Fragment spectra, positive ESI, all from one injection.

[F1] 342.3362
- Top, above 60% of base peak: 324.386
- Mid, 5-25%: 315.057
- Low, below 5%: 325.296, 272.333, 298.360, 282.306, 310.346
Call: Best ion formula, uncertain: C21H44NO2+. Some main peaks are unassigned, so the spectrum may be mixed. It comes off at 1998 s.

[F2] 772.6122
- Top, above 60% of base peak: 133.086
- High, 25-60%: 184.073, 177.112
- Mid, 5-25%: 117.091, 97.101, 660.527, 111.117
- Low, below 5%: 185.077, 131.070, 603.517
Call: By mass alone: 111.117 C8H15+, 97.101 C7H13+. It comes off at 2002 s.

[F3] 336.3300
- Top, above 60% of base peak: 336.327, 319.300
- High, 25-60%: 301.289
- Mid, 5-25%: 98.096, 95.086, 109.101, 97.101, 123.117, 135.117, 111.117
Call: By mass alone: 135.117 C10H15+, 123.117 C9H15+, 111.117 C8H15+, 109.101 C8H13+, 98.096 C6H12N+, 97.101 C7H13+, 95.086 C7H11+. It comes off at 2005 s.

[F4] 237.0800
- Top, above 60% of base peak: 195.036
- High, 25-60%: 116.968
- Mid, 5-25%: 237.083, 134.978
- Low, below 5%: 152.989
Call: Reads as calcium adduct ion (CaC8H21O3S+). Confidence 0.93. It comes off at 2006 s.

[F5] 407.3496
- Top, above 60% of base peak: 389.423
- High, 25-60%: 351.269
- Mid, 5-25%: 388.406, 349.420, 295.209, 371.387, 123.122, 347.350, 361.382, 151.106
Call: Best ion formula, uncertain: C24H48NaO3+. This scan alone may not settle the call. Some main peaks are unassigned, so the spectrum may be mixed. It comes off at 2008 s.

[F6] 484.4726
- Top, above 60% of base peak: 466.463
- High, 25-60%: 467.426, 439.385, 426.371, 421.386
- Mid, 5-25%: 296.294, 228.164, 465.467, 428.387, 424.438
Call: Best ion formula, uncertain: C30H62NO3+. It comes off at 2013 s.

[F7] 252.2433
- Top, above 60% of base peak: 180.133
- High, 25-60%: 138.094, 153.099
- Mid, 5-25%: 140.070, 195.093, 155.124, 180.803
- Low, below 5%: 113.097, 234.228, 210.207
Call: Composition C15H30N3+; not identified further. This scan alone may not settle the call. Some main peaks are unassigned, so the spectrum may be mixed. It comes off at 2017 s.

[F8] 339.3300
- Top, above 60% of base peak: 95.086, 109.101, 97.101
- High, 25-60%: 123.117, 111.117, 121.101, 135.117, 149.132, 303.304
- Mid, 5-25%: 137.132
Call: By mass alone: 137.132 C10H17+, 135.117 C10H15+, 123.117 C9H15+, 121.101 C9H13+, 111.117 C8H15+, 109.101 C8H13+, 97.101 C7H13+, 95.086 C7H11+. It comes off at 2017 s.

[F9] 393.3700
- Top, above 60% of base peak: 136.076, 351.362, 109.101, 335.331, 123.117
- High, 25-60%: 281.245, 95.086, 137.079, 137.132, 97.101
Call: Mass differences fit C2H2O to 351.362. By mass alone: 137.132 C10H17+, 123.117 C9H15+, 109.101 C8H13+, 97.101 C7H13+, 95.086 C7H11+. It comes off at 2019 s.

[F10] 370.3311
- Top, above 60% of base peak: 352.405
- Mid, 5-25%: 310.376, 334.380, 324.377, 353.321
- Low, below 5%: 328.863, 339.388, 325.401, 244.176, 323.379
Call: Best ion formula, uncertain: C22H44NO3+. This scan alone may not settle the call. Some main peaks are unassigned, so the spectrum may be mixed. It comes off at 2024 s.

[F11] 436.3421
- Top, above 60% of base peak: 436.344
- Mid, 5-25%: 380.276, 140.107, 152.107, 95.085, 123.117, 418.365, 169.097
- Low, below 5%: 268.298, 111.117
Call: Best ion formula, uncertain: C26H46NO4+. Confidence 0.81. It comes off at 2029 s.
Fragment ions: 95.085 C7H11+ | 111.117 C8H15+ | 123.117 C9H15+ | 140.107 C8H14NO+ | 152.107 C9H14NO+ | 268.298 C18H38N+ | 436.344 C26H46NO4+ (precursor)

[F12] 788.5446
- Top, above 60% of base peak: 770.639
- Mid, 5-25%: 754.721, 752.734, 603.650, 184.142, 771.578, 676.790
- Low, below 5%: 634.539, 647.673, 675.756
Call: Best ion formula, uncertain: C42H79NO10P+. This scan alone may not settle the call. Some main peaks are unassigned, so the spectrum may be mixed. It comes off at 2031 s.

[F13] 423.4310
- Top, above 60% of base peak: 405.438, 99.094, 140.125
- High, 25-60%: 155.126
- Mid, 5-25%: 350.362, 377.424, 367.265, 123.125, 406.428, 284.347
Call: Best ion formula, uncertain: C27H55N2O+. This scan alone may not settle the call. Some main peaks are unassigned, so the spectrum may be mixed. It comes off at 2034 s.

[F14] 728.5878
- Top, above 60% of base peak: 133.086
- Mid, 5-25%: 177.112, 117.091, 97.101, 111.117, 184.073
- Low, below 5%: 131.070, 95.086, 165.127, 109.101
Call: [M+NH4]+ of C38H78O11; a weak lead is CCCCCCCCCCCCCCCCCCOCCOCCOCCOCCOCCOCCOCCOCCOCCOCCO or something close to it. Confidence 0.62. It comes off at 2036 s.
Fragment ions: 97.101 C7H13+ | 111.117 C8H15+ | 117.091 C6H13O2+ | 131.070 C6H11O3+
Possible structures for C38H78O11 [M+NH4]+ (probability): CCCCCCCCCCCCCCCCCCOCCOCCOCCOCCOCCOCCOCCOCCOCCOCCO, p=0.62 | not listed, p=0.38

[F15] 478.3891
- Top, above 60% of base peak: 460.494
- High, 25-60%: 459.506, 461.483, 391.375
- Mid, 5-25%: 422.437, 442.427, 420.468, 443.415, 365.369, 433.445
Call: Best ion formula, uncertain: C29H52NO4+. This scan alone may not settle the call. Some main peaks are unassigned, so the spectrum may be mixed. It comes off at 2037 s.

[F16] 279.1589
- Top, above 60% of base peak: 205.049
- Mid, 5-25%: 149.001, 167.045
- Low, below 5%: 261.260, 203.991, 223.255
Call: Best ion formula, uncertain: C16H23O4+. This scan alone may not settle the call. Some main peaks are unassigned, so the spectrum may be mixed. It comes off at 2039 s.

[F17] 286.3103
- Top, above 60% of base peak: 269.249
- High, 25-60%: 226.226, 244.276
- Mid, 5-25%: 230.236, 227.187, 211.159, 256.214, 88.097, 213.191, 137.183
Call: Best ion formula, uncertain: C18H40NO+. It comes off at 2040 s.

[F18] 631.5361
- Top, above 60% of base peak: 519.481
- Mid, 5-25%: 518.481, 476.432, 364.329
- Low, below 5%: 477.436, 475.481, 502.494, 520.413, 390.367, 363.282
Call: Likely inorganic or metal-containing ion. This scan alone may not settle the call. Confidence 0.78. It comes off at 2044 s.

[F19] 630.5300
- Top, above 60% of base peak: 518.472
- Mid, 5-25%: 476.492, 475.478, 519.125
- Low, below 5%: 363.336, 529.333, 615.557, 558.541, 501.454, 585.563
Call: Likely inorganic or metal-containing ion. This scan alone may not settle the call. Confidence 0.77. It comes off at 2044 s.

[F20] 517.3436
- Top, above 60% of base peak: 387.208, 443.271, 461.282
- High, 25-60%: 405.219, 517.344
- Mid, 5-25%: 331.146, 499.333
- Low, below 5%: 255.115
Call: Mass differences fit C4H8 to 461.282. Tentative formulas, best first: C31H50O4P+, score 0.43; C33H45N2O3+, score 0.13. It comes off at 2045 s.

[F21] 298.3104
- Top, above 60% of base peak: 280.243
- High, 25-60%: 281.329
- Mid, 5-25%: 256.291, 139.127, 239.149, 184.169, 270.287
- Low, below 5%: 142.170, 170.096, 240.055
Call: Best ion formula, uncertain: C19H40NO+. It comes off at 2046 s.

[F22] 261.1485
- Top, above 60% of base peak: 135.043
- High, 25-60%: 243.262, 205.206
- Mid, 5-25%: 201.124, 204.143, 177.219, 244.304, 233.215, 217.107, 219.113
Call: Best ion formula, uncertain: C16H21O3+. Some main peaks are unassigned, so the spectrum may be mixed. It comes off at 2052 s.

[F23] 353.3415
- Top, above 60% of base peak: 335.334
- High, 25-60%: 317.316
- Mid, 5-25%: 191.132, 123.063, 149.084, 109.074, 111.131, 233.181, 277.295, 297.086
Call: Best ion formula, uncertain: C23H45O2+. It comes off at 2052 s.

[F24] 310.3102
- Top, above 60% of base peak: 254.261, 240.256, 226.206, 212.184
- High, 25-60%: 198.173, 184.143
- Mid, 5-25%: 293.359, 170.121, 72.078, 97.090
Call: Best ion formula, uncertain: C20H40NO+. Some main peaks are unassigned, so the spectrum may be mixed. It comes off at 2055 s.

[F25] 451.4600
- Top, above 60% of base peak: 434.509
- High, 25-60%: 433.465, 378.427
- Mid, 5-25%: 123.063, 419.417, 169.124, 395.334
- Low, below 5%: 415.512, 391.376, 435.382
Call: Composition C29H59N2O+; not identified further. This scan alone may not settle the call. Some main peaks are unassigned, so the spectrum may be mixed. It comes off at 2057 s.

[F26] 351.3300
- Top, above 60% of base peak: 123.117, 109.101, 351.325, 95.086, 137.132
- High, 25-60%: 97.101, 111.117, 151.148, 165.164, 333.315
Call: By mass alone: 151.148 C11H19+, 137.132 C10H17+, 123.117 C9H15+, 111.117 C8H15+, 109.101 C8H13+, 97.101 C7H13+, 95.086 C7H11+. It comes off at 2062 s.

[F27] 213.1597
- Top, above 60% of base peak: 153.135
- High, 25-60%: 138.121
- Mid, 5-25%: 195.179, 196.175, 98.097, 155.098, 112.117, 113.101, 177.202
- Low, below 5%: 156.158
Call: Best ion formula, uncertain: C11H21N2O2+. Some main peaks are unassigned, so the spectrum may be mixed. It comes off at 2063 s.

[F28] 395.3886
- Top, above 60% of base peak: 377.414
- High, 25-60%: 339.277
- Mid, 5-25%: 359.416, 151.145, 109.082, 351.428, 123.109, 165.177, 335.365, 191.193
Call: Composition C26H51O2+; not identified further. This scan alone may not settle the call. Some main peaks are unassigned, so the spectrum may be mixed. It comes off at 2066 s.

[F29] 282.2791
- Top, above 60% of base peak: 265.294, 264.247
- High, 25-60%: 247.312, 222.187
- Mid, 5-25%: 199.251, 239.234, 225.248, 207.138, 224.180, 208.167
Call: Best ion formula, uncertain: C18H36NO+. Some main peaks are unassigned, so the spectrum may be mixed. It comes off at 2070 s.

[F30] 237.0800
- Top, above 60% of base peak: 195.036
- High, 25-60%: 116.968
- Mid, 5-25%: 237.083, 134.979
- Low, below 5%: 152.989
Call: Reads as calcium adduct ion (CaC8H21O3S+). Confidence 0.93. It comes off at 2072 s.

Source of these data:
Source: Homo sapiens
Acquired on: LTQ Orbitrap Velos
Sample metadata: time: 0 h; method: lipidomics LC-MS/MS positive mode, HSS T3 column, LTQ Orbitrap Velos; treatment: mock infection; material: primary human airway epithelial cells
Study: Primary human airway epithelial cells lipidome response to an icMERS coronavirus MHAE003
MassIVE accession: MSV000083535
